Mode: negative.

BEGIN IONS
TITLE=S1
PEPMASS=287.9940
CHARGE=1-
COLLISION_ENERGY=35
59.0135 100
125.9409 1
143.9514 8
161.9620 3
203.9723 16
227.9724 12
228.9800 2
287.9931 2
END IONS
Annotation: Mass differences fit C2H4O2 to 227.9724. Low-mass fragments fit 59.0135 C2H3O2-. Formula: undetermined. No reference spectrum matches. Retention 69 s.

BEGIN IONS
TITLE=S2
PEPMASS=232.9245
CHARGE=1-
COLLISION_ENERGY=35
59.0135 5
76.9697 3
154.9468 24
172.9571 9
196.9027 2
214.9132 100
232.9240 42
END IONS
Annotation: Reads as inorganic or metal-containing ion. (p = 0.80). Retention 70 s.

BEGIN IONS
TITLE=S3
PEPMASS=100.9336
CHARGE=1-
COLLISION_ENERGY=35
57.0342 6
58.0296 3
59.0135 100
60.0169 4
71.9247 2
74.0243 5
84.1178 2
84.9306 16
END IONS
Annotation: Formula: undetermined. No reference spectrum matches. Retention 72 s.

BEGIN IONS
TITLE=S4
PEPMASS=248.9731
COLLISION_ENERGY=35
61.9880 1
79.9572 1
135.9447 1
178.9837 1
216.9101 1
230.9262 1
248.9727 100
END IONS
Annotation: Reads as inorganic or metal-containing ion. (p = 0.65). Retention 72 s.

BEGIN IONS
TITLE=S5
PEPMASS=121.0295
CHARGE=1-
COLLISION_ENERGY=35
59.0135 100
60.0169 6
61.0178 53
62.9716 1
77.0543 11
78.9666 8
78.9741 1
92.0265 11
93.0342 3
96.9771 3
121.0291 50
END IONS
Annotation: C7H5O2-; most likely C7H6O2 as [M-H]-. No structure assigned. Retention 72 s.

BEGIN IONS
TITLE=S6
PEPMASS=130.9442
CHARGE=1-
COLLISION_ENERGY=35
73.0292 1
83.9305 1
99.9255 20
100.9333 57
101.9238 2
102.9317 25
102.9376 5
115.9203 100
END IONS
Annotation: Reads as inorganic or metal-containing ion. (p = 0.80). Retention 71 s.

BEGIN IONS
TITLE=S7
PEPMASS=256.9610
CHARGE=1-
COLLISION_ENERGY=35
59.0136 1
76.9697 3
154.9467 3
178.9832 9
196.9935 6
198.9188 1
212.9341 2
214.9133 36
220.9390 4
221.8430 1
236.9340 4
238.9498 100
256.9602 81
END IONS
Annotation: Reads as inorganic or metal-containing ion. (p = 0.80). Retention 71 s.

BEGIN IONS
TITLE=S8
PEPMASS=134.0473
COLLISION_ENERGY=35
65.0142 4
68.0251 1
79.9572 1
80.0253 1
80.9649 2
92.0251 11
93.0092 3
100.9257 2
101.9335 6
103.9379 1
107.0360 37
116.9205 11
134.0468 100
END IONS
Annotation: Likely Adenine, Nc1nc[nH]c2ncnc1-2 or a close isomer (C5H5N5, [M-H]-). (p = 0.73). Retention 71 s.
Peaks: 65.0142 = C3HN2- (C2H3N3 lost) | 92.0251 = C4H2N3- (CH2N2 lost) | 107.0360 = C4H3N4- (HCN lost) | 134.0468 = C5H4N5- (precursor)
Structure candidates for C5H5N5 [M-H]-, most likely first: Adenine, Nc1nc[nH]c2ncnc1-2 (0.45) | other (0.55)

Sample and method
Species: Homo sapiens
Mass spectrometer: Thermo Orbitrap Fusion Lumos Tribrid
Material: pre-infusion CD19 CAR-T cells
Method: HILIC negative mode
Clinical group: leukemia
Sample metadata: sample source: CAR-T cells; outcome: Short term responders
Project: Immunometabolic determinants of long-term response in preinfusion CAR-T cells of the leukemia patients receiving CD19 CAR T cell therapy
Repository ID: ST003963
